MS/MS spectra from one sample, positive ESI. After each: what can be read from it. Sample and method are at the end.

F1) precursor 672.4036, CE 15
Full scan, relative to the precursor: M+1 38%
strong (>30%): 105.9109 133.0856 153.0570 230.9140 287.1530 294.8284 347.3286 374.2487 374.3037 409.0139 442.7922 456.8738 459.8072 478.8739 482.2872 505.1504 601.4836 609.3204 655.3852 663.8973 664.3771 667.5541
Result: Likely multiply charged ion. This ion alone may not settle the call. Retention time: 27.0 min.

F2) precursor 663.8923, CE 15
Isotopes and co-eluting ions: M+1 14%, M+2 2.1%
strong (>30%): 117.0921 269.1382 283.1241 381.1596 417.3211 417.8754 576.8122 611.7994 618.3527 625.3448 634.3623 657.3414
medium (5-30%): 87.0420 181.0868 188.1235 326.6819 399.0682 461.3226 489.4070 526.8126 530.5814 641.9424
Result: By mass alone: 117.0921 C6H13O2+, 87.0420 C4H7O2+. Retention time: 27.0 min.

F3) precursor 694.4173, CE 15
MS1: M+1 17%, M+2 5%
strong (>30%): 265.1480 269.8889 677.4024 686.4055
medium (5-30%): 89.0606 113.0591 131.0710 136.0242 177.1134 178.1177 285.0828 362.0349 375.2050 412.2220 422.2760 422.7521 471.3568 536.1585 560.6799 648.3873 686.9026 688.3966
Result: By mass alone: 89.0606 C4H9O2+. Often a marker: 89.0606 (polyethylene glycol unit); isomers are possible. Retention time: 26.9 min.

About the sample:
MS platform: Waters SYNAPT G2-S
